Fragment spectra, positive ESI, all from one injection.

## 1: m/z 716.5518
dominant (>30%) | 89.0598 [C4H9O2+]; 133.0860 [C6H13O3+]
intermediate (5-30%) | 177.1121 [C8H17O4+]
minor (<5%) | 87.0440 [C4H7O2+]; 131.0701; 139.8717; 173.9872; 209.1470; 317.8834; 447.3478; 503.3010; 515.7221; 529.5045
Result: Ion C36H78NO12+, likely [M+NH4]+ of C36H74O12; structure open. tR 7.6 min.
Candidates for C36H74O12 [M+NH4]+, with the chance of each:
  CCCCCCCCCCCCCCOCCOCCOCCOCCOCCOCCOCCOCCOCCOCCOCCO (0.46)
  something else (0.54)

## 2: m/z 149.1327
dominant (>30%) | 81.0701 [C6H9+ (C5H8 lost)]; 93.0699 [C7H9+ (C4H8 lost)]; 107.0854 [C8H11+ (C3H6 lost)]; 149.1326 [C11H17+ (precursor)]
intermediate (5-30%) | 67.0547 [C5H7+ (C6H10 lost)]; 79.0543 [C6H7+ (C5H10 lost)]; 90.9031; 107.9507; 121.0285; 121.1011 [C9H13+ (C2H4 lost)]; 125.9613; 130.9664; 131.9307
minor (<5%) | 55.9528; 69.0706 [C5H9+ (C6H8 lost)]; 71.9300; 99.8853; 108.0892
Result: Ion C11H17+, likely [M+H-H2O]+ of C11H18O; structure open. This scan alone may not settle the call. tR 3.3 min.

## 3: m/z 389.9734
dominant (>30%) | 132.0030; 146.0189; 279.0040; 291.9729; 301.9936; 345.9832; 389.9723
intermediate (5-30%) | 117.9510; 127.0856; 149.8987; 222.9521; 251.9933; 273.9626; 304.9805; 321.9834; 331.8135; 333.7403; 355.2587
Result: Neutral losses: CO2 to 345.9832. Tentative formulas, best first: C10H9NNaO12S+ (score 0.11, explains 75%). tR 8.2 min.

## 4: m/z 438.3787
dominant (>30%) | 89.0597; 133.0857; 239.1491 [C10H23O6+ (C13H29N lost)]
intermediate (5-30%) | 71.0856 [C5H11+]; 112.9237; 139.0780; 147.9373; 177.1120; 225.8842; 259.9196; 375.3809; 424.1319
minor (<5%) | 59.0476
Result: Ion C23H52NO6+, likely [M+NH4]+ of C23H48O6; structure open. tR 7.4 min.
Candidates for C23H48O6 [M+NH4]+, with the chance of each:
  2-[2-[2-[2-(2-tridecoxyethoxy)ethoxy]ethoxy]ethoxy]ethanol, CCCCCCCCCCCCCOCCOCCOCCOCCOCCO (0.13)
  CCCCCCCCCCCC(C)OCCOCCOCCOCCOCCO (in silico) (0.08)
  CCCCCCCC(CCCCC)OCCOCCOCCOCCOCCO (0.03)
  something else (0.76)

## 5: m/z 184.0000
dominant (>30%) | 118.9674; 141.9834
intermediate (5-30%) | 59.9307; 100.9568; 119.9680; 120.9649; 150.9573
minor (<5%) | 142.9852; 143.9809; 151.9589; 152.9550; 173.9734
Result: Likely inorganic or metal-containing ion. tR 11.4 min.

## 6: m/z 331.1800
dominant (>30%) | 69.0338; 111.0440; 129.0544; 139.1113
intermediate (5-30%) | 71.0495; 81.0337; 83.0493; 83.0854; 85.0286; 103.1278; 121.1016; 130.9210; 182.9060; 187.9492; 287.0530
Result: Fragments with one fitting formula: 129.0544 C6H9O3+, 121.1016 C9H13+, 111.0440 C6H7O2+, 85.0286 C4H5O2+, 83.0854 C6H11+, 83.0493 C5H7O+, 81.0337 C5H5O+, 71.0495 C4H7O+, 69.0338 C4H5O+. tR 3.4 min.

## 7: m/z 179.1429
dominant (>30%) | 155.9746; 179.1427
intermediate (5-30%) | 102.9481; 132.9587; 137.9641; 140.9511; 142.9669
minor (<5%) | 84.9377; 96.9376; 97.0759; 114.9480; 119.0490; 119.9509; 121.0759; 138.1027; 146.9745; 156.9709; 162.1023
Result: Best ion formula, uncertain: C12H19O+. The call may need more than this one scan. tR 11.8 min.

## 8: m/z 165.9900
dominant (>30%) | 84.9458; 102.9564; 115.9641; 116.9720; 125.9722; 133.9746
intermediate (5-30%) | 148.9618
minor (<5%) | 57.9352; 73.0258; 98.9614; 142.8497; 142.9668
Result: Likely inorganic or metal-containing ion. tR 10.2 min.

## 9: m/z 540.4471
dominant (>30%) | 89.0598; 133.0859; 177.1124
intermediate (5-30%) | 80.9478; 107.0704 [C4H11O3+]; 327.2014 [C14H31O8+]
minor (<5%) | 85.9141; 277.7818; 305.1500; 323.2231
Result: [M+NH4]+ of C28H58O8; a weak lead is CCCCCCCCCCCCCCOCCOCCOCCOCCOCCOCCOCCO or something close to it. tR 7.8 min.
Candidates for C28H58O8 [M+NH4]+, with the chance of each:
  CCCCCCCCCCCCCCOCCOCCOCCOCCOCCOCCOCCO (0.60)
  something else (0.40)

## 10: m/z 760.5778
dominant (>30%) | 89.0598 [C4H9O2+]; 133.0859 [C6H13O3+]
intermediate (5-30%) | 87.0441 [C4H7O2+]; 184.0733 [C9H12O4+•]
minor (<5%) | 124.9917; 177.1120 [C8H17O4+]; 386.3546
Result: [M+NH4]+ of C38H78O13; a weak lead is CCCCCCCCCCCCCCOCCOCCOCCOCCOCCOCCOCCOCCOCCOCCOCCOCCO or something close to it. tR 7.6 min.
Candidates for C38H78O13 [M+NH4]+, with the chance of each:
  CCCCCCCCCCCCCCOCCOCCOCCOCCOCCOCCOCCOCCOCCOCCOCCOCCO (0.65)
  something else (0.35)

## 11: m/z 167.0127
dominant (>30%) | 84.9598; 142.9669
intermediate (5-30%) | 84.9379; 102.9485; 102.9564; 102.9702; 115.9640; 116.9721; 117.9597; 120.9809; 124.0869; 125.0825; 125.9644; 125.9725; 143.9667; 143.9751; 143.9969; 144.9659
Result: Likely inorganic or metal-containing ion. tR 7.8 min.

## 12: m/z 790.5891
dominant (>30%) | 89.0597 [C4H9O2+]; 133.0859 [C6H13O3+]
intermediate (5-30%) | 87.0442 [C4H7O2+]; 177.1119 [C8H17O4+]
minor (<5%) | 66.0593; 75.9536; 235.9879; 393.2581; 648.1983
Result: Best ion formula, uncertain: C39H84NO14+. tR 7.2 min.
Candidates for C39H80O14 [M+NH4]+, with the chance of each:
  CCCCCCCCCCCCCOCCOCCOCCOCCOCCOCCOCCOCCOCCOCCOCCOCCOCCO (0.47)
  something else (0.53)

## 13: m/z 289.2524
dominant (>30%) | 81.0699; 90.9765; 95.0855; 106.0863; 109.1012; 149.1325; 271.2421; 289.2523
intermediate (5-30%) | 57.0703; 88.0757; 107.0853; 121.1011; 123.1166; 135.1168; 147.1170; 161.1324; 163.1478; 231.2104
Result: Neutral losses: H2O to 271.2421. Fragments with one fitting formula: 163.1478 C12H19+, 161.1324 C12H17+, 149.1325 C11H17+, 147.1170 C11H15+, 135.1168 C10H15+, 123.1166 C9H15+, 121.1011 C9H13+, 109.1012 C8H13+, 107.0853 C8H11+, 95.0855 C7H11+, 88.0757 C4H10NO+, 81.0699 C6H9+, 57.0703 C4H9+. tR 5.2 min.

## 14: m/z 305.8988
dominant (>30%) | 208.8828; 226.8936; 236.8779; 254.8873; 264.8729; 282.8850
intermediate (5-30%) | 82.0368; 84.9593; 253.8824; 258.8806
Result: Likely inorganic or metal-containing ion. tR 12.0 min.

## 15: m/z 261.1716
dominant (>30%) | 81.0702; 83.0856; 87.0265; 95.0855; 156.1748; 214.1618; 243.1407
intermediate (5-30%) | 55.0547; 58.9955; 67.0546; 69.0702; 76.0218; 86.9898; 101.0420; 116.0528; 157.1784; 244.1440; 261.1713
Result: Best ion formula, uncertain: C13H26NO2S+. The selected precursor is its M+1 isotope peak. tR 4.8 min.

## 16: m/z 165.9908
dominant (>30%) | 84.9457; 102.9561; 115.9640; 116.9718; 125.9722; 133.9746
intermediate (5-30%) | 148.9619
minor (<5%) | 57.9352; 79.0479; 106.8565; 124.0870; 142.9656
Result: Likely inorganic or metal-containing ion. tR 9.7 min.

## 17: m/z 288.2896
dominant (>30%) | 288.2894 [C17H38NO2+ (precursor)]
intermediate (5-30%) | 57.0704 [C4H9+]; 70.0655 [C4H8N+]; 88.0757 [C4H10NO+]; 90.9766; 106.0863 [C4H12NO2+ (C13H26 lost)]
minor (<5%) | 69.0701 [C5H9+]; 71.0858 [C5H11+]; 81.0699 [C6H9+]; 85.1014 [C6H13+]; 95.0854 [C7H11+ (C10H27NO2 lost)]; 109.1012 [C8H13+ (C9H25NO2 lost)]; 123.1169 [C9H15+ (C8H23NO2 lost)]; 149.1323 [C11H17+ (C6H21NO2 lost)]; 163.1480; 175.1484; 231.2112; 271.2397
Result: Best ion formula, uncertain: C17H38NO2+. tR 5.2 min.
Candidates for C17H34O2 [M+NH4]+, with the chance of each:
  FA 17:0, CCCCCCCCCCCCCCCCC(=O)O (0.30)
  Methyl hexadecanoate, CCCCCCCCCCCCCCCC(=O)OC (0.30)
  something else (0.40)

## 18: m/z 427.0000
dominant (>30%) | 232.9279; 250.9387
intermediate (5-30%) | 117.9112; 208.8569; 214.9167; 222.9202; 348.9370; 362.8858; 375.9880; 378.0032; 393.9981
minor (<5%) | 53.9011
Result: Likely inorganic or metal-containing ion. tR 12.0 min.

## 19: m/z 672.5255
dominant (>30%) | 89.0597 [C4H9O2+]; 133.0860 [C6H13O3+]
intermediate (5-30%) | 87.0440 [C4H7O2+]; 177.1126 [C8H17O4+]
minor (<5%) | 60.9115; 88.9218; 90.0628; 238.8927; 284.8034; 287.0097; 322.9236; 415.1202; 530.3560; 559.7703; 609.3477
Result: Ion C34H74NO11+, likely [M+NH4]+ of C34H70O11; structure open. tR 7.7 min.
Candidates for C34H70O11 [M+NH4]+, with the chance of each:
  CCCCCCCCCCCCCCOCCOCCOCCOCCOCCOCCOCCOCCOCCOCCO (0.28)
  CCCCCCCCCCCCC(C)OCCOCCOCCOCCOCCOCCOCCOCCOCCOCCO (in silico) (0.05)
  something else (0.67)

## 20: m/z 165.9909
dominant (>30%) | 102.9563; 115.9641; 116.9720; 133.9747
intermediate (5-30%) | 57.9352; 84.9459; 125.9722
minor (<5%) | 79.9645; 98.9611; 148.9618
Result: Likely inorganic or metal-containing ion. tR 10.7 min.

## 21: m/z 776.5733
dominant (>30%) | 89.0597 [C4H9O2+]; 133.0860 [C6H13O3+]
intermediate (5-30%) | 87.0442 [C4H7O2+]; 177.1121 [C8H17O4+]
minor (<5%) | 91.9128; 264.1696; 435.4995
Result: Best ion formula, uncertain: C38H82NO14+. tR 6.9 min.
Candidates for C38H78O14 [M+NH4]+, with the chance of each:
  CCCCCCCCCCCCOCCOCCOCCOCCOCCOCCOCCOCCOCCOCCOCCOCCOCCO (0.42)
  something else (0.58)

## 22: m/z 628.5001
dominant (>30%) | 89.0597 [C4H9O2+]; 133.0860 [C6H13O3+]
intermediate (5-30%) | 177.1123 [C8H17O4+]; 415.2534 [C18H39O10+]
minor (<5%) | 289.1435; 303.2134; 353.7029; 487.9786
Result: [M+NH4]+ of C32H66O10; a weak lead is CCCCCCCCCCCCCCOCCOCCOCCOCCOCCOCCOCCOCCOCCO or something close to it. tR 7.7 min.
Candidates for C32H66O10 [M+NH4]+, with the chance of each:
  CCCCCCCCCCCCCCOCCOCCOCCOCCOCCOCCOCCOCCOCCO (0.66)
  something else (0.34)

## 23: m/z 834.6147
dominant (>30%) | 89.0597 [C4H9O2+]; 133.0860 [C6H13O3+]
intermediate (5-30%) | 51.0712; 82.0332; 87.0440 [C4H7O2+]; 203.8264; 355.1952 [C15H31O9+]; 462.8822; 511.0014
Result: [M+NH4]+ of C41H84O15; a weak lead is CCCCCCCCCCCCCOCCOCCOCCOCCOCCOCCOCCOCCOCCOCCOCCOCCOCCOCCO or something close to it. tR 7.2 min.
Candidates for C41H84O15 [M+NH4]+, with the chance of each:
  CCCCCCCCCCCCCOCCOCCOCCOCCOCCOCCOCCOCCOCCOCCOCCOCCOCCOCCO (0.65)
  something else (0.35)

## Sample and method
Organism or sample type: Homo sapiens
MS platform: Q Exactive
Run details: time: Visit2; method: C18 positive mode Q Exactive; extract: methanol-water (4:1); sampling clock time: 23:15; clinical group: sleep deprivation; material: blood plasma
Study: ONR Primary - Human-Plasma
Repository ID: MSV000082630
